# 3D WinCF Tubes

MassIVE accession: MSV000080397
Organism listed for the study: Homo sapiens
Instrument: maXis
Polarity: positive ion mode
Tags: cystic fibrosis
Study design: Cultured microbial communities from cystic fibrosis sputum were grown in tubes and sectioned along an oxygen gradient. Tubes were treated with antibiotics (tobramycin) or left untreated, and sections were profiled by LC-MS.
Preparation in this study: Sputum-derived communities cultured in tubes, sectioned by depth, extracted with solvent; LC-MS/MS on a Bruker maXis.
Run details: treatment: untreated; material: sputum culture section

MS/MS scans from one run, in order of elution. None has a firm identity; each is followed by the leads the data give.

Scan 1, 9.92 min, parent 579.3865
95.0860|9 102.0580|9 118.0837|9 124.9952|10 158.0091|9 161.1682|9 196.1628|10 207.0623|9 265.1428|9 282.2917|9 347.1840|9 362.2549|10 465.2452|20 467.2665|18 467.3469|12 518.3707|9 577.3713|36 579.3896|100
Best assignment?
Small ions: 95.0860 C7H11+. No confident formula. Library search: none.

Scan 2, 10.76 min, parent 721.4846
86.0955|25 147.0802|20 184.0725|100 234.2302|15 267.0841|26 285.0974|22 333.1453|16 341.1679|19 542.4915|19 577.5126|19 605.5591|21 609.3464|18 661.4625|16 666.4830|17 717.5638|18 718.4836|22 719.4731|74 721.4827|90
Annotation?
Losses from the precursor: C2H4O2 to 661.4625. Small ions: 86.0955 C5H12N+. No confident formula. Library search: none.

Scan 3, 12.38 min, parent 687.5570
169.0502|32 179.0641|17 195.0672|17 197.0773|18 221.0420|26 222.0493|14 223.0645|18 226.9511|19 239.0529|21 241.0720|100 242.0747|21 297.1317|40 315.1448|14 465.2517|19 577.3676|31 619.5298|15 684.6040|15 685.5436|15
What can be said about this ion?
Best ion formula, uncertain: C39H76NO8+. What was isolated is the M+1 isotope of that ion.

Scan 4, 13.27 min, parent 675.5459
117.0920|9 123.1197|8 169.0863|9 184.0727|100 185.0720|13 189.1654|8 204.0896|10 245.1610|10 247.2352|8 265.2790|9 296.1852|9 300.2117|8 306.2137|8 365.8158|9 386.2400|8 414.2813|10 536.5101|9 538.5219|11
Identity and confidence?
Probably SM 32:1;O2, C37H75N2O6P, as [M+H]+.
Peak assignments: m/z 247.2352 C13H31N2O2+; m/z 169.0863 C9H13O3+; m/z 117.0920 C6H13O2+
